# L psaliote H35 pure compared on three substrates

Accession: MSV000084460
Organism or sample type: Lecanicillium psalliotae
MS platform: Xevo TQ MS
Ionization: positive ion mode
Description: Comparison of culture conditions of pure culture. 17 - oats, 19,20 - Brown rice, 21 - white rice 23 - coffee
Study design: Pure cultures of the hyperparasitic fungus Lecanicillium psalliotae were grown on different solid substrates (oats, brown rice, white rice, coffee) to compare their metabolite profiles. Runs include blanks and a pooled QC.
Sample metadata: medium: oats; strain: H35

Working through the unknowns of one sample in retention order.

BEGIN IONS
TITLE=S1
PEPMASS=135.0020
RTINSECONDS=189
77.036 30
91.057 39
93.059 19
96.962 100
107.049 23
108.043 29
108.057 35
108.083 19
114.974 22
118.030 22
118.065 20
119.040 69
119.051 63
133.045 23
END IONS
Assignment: No annotation.

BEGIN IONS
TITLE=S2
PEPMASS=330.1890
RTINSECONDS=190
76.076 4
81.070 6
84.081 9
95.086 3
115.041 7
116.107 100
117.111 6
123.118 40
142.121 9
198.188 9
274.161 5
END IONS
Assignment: Tentative formulas, best first: C20H28NOS+ (score 0.19, explains 49%). Low-mass fragments fit 123.118 C9H15+, 116.107 C6H14NO+, 84.081 C5H10N+, 81.070 C6H9+.

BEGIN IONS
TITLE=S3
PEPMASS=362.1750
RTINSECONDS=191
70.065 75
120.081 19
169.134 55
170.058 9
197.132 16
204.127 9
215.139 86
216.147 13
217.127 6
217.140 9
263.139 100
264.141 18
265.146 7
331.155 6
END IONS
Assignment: Tentative formulas, best first: C15H28N3O5S+ (score 0.13, explains 78%). Low-mass fragments fit 169.134 C9H17N2O+, 120.081 C8H10N+, 70.065 C4H8N+.

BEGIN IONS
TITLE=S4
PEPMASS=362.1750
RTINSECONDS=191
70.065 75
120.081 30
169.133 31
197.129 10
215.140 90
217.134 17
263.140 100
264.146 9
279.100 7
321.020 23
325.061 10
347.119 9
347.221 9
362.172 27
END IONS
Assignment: Tentative formulas, best first: C15H28N3O5S+ (score 0.33, explains 68%). Low-mass fragments fit 120.081 C8H10N+, 70.065 C4H8N+.

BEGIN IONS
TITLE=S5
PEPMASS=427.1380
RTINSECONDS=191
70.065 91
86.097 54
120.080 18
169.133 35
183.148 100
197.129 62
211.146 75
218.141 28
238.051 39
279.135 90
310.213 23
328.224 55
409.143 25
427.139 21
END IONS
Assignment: Low-mass fragments fit 86.097 C5H12N+, 70.065 C4H8N+.

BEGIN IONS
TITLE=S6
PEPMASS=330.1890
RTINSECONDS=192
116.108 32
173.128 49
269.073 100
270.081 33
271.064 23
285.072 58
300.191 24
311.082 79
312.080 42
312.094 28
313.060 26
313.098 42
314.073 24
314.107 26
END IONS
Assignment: Low-mass fragments fit 116.108 C6H14NO+.

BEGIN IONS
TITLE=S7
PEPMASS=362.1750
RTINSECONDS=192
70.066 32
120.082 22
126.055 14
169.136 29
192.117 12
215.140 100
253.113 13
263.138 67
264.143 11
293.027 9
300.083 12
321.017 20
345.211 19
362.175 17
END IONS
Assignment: Assigned ions: 263.138 C14H19N2O3+, 215.140 C10H19N2O3+, 120.082 C8H10N+, 70.066 C4H8N+. Tentative composition C15H28N3O5S+. Confidence 0.57.
Structure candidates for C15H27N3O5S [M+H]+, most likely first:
0.12 CC(C)C(NC(=O)C1CCCN1C(=O)C(N)CCS(C)=O)C(=O)O (in silico)
0.88 none of these

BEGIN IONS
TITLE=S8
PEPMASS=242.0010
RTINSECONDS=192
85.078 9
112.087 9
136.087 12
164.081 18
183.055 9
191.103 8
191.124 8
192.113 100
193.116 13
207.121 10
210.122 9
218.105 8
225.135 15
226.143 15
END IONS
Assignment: No confident match or formula.

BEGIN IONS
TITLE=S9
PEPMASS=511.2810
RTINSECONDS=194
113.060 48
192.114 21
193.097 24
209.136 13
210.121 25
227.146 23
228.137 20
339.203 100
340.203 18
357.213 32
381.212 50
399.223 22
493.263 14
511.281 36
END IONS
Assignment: Low-mass fragments fit 113.060 C6H9O2+.

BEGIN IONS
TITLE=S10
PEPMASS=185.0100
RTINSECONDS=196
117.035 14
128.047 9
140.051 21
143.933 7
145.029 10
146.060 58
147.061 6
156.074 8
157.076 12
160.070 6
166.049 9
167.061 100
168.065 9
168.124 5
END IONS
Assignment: No annotation.

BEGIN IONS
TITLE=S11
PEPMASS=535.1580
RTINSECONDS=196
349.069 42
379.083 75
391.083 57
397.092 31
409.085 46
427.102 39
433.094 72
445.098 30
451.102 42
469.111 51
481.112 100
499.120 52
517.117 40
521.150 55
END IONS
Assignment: Tentative formulas, best first: C27H28NaO10+ (score 0.10, explains 55%).

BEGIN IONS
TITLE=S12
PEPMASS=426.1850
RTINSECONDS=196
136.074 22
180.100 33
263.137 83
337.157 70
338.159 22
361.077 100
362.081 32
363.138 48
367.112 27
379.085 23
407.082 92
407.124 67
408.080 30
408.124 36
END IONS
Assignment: Precursor loses C3H9N to 367.112.

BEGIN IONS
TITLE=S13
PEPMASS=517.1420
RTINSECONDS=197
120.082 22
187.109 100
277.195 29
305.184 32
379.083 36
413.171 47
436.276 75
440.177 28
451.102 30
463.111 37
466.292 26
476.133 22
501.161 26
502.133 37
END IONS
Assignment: Precursor loses 3 H2O to 463.111. Low-mass fragments fit 120.082 C8H10N+.

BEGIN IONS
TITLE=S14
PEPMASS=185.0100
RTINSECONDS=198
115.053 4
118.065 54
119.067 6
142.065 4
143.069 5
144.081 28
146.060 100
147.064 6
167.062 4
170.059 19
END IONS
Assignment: Unknown.

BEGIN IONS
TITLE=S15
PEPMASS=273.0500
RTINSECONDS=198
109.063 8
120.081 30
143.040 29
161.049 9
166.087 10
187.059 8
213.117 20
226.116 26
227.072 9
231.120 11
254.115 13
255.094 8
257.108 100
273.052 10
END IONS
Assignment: Unknown.

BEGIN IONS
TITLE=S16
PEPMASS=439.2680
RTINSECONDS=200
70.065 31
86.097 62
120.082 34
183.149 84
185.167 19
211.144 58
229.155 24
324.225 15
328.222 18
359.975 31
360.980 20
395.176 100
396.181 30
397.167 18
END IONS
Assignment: Low-mass fragments fit 86.097 C5H12N+, 70.065 C4H8N+.

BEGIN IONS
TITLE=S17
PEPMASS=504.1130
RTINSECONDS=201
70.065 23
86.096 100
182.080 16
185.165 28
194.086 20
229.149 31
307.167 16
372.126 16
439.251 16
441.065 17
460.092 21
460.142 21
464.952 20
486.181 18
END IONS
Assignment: Low-mass fragments fit 70.065 C4H8N+.

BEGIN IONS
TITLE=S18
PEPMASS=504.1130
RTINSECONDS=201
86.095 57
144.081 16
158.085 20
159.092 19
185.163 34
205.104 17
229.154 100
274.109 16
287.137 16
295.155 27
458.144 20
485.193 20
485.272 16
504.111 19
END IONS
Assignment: Low-mass fragments fit 159.092 C10H11N2+, 144.081 C10H10N+.

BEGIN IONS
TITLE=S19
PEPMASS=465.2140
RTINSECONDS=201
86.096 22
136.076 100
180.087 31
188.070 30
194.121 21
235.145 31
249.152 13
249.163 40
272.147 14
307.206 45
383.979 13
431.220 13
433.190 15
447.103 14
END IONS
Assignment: Low-mass fragments fit 136.076 C8H10NO+, 86.096 C5H12N+.

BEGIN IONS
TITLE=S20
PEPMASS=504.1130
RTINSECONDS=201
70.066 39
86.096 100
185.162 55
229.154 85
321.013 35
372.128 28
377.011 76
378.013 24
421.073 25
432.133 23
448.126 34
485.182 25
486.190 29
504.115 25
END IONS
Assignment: Low-mass fragments fit 86.096 C5H12N+.

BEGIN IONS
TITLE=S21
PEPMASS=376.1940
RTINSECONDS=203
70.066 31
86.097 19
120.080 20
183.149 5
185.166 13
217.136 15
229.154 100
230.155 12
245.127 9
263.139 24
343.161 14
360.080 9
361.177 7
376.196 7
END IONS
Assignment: Low-mass fragments fit 86.097 C5H12N+, 70.066 C4H8N+.

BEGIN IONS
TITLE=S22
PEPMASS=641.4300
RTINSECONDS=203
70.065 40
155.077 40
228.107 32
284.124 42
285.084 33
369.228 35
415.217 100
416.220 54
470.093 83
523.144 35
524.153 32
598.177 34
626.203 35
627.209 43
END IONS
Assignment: Low-mass fragments fit 70.065 C4H8N+.

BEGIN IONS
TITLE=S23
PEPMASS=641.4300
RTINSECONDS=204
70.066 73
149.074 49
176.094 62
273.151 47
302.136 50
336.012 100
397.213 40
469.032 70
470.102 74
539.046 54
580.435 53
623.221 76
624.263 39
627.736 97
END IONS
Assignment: Low-mass fragments fit 70.066 C4H8N+.

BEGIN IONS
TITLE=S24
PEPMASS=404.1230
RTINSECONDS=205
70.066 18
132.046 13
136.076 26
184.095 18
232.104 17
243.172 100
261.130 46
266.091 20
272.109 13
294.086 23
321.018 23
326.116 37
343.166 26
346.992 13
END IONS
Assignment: Low-mass fragments fit 136.076 C8H10NO+, 70.066 C4H8N+.

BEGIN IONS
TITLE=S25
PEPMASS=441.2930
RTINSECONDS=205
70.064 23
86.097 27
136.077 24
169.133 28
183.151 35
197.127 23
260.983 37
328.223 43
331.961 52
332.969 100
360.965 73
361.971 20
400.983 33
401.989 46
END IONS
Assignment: Low-mass fragments fit 86.097 C5H12N+.

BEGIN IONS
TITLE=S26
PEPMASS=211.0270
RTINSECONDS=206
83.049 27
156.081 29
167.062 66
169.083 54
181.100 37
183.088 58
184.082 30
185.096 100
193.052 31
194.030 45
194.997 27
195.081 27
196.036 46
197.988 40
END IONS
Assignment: Low-mass fragments fit 83.049 C5H7O+.

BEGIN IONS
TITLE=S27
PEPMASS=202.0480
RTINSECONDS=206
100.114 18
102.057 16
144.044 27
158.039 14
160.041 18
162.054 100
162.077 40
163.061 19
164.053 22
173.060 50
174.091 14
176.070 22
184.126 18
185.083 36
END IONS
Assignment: Unassigned.

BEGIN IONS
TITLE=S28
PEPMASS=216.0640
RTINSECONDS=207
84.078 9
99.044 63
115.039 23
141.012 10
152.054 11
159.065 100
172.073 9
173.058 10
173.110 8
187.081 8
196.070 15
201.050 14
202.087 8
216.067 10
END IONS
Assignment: Low-mass fragments fit 115.039 C5H7O3+, 99.044 C5H7O2+.

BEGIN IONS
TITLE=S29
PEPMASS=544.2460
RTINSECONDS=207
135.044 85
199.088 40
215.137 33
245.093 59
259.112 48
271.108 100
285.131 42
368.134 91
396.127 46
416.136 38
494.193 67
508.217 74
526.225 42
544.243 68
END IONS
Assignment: No annotation.
